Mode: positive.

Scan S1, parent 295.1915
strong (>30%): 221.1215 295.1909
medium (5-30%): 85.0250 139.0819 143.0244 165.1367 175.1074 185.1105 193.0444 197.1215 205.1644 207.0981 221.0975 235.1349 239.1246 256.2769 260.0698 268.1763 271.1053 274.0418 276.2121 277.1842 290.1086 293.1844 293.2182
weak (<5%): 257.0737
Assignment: Best ion formula, uncertain: C17H27O4+. Much of the strong signal is not assigned to this ion. Retention time: 5.1 min.

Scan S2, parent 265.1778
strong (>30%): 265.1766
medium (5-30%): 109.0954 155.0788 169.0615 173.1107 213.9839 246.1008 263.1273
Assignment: Best ion formula, uncertain: C14H26NaO3+. This ion alone may not settle the call. Retention time: 5.5 min.

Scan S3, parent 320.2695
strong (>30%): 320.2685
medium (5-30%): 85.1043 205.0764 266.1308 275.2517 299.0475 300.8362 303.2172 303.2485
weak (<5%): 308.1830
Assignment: Ion formula C19H34N3O+; adduct and structure open. This scan alone may not settle the call. Much of the strong signal is not assigned to this ion. Retention time: 5.3 min.

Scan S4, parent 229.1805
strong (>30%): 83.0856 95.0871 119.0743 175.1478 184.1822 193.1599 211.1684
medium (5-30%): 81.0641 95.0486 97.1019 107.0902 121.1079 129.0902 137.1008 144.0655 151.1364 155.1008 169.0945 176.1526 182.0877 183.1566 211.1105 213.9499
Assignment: Best ion formula, uncertain: C13H25O3+. Confidence 0.77. Retention time: 5.3 min.
Peak formulas, by exact mass: 83.0856: C6H11+; 95.0486: C6H7O+; 95.0871: C7H11+; 97.1019: C7H13+; 129.0902: C7H13O2+; 175.1478: C13H19+; 193.1599: C13H21O+; 211.1684: C13H23O2+
Ranked candidates for C13H24O3 [M+H]+: 0.13 3-(7-hydroxy-6-methylheptyl)-4-methyloxolan-2-one, CC(CO)CCCCCC1C(=O)OCC1C; 0.05 12-keto tridecanoic acid, CC(=O)CCCCCCCCCCC(=O)O; 0.82 something else

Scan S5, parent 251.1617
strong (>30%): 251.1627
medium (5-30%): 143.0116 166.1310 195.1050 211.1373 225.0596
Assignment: Best ion formula, uncertain: C15H23O3+. This scan alone may not settle the call. Retention time: 5.3 min.

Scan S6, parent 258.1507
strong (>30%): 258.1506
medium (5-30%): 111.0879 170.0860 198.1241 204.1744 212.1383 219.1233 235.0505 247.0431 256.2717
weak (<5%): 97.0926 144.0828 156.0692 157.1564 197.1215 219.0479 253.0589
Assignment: Best ion formula, uncertain: C16H20NO2+. This scan alone may not settle the call. Retention time: 5.4 min.

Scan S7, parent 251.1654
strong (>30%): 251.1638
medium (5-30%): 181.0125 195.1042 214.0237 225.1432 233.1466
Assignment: Best ion formula, uncertain: C15H23O3+. This scan alone may not settle the call. Retention time: 5.3 min.

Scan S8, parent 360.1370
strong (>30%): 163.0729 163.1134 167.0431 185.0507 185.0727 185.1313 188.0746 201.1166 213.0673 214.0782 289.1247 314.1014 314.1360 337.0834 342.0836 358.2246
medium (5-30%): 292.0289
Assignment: Ion formula C21H18N3O3+; adduct and structure open. This scan alone may not settle the call. Retention time: 5.3 min.

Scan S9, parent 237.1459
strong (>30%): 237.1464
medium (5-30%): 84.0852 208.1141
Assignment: Best ion formula, uncertain: C14H21O3+. This scan alone may not settle the call. Retention time: 5.0 min.

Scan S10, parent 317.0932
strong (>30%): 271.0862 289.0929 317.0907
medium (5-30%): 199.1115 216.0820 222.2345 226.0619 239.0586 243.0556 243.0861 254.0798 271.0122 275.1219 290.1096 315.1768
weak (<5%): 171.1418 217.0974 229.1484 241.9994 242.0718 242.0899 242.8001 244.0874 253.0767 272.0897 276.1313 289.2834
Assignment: Best ion formula, uncertain: C19H13N2O3+. This scan alone may not settle the call. Retention time: 5.0 min.

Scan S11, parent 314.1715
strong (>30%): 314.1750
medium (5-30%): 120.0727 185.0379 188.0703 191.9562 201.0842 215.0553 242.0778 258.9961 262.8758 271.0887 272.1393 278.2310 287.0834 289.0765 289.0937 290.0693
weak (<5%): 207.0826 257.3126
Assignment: Best ion formula, uncertain: C17H25NNaO3+. This ion alone may not settle the call. Retention time: 5.1 min.

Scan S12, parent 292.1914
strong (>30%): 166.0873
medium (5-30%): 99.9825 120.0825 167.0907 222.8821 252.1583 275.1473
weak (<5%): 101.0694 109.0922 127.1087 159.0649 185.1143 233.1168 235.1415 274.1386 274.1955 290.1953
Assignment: C17H26NO3+; most likely C17H25NO3 as [M+H]+. No structure assigned. This scan alone may not settle the call. Confidence 0.87. Retention time: 5.1 min.
Peak formulas, by exact mass: 166.0873: C9H12NO2+; 252.1583: C14H22NO3+
Ranked candidates for C17H25NO3 [M+H]+: 0.23 Phe-C8:0, CCCCCCCC(=O)NC(Cc1ccccc1)C(=O)O; 0.05 CC(C)CCCCC(=O)NC(Cc1ccccc1)C(=O)O (in silico); 0.03 CCC(C)CCCC(=O)NC(Cc1ccccc1)C(=O)O (in silico); 0.69 something else

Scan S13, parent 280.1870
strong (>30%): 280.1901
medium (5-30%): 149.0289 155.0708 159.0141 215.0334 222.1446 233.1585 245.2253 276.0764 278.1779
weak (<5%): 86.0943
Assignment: Ion formula C14H27NNaO3+; adduct and structure open. This ion alone may not settle the call. Retention time: 5.0 min.

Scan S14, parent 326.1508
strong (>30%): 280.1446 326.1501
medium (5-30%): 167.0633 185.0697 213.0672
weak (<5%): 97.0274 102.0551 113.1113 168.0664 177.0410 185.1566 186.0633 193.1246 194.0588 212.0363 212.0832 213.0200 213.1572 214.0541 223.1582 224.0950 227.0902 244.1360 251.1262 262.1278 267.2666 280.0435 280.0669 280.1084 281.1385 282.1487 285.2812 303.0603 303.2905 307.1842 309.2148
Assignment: C18H20N3O3+; most likely C18H19N3O3 as [M+H]+. No structure assigned. This scan alone may not settle the call. Confidence 0.76. Retention time: 5.3 min.
Peak formulas, by exact mass: 185.0697: C11H9N2O+; 194.0588: C13H8NO+; 280.1084: C16H14N3O2+; 280.1446: C17H18N3O+; 326.1501: C18H20N3O3+ (precursor)

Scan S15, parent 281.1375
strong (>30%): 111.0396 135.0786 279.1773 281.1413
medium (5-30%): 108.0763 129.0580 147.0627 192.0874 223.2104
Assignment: Ion formula C15H21O5+; adduct and structure open. This scan alone may not settle the call. Much of the strong signal is not assigned to this ion. Retention time: 5.2 min.

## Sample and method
Sample origin: Staphylococcus saprophyticus
MS platform: maXis
Preparation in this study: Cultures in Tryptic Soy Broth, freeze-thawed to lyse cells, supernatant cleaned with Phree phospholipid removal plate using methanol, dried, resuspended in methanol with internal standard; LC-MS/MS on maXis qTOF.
Medium: Tryptic Soy Broth
Setting: healthy human skin isolate
Material: bacterial culture supernatant extract
Extract: methanol
Project: Staphylococcus healthy skin isolates
Repository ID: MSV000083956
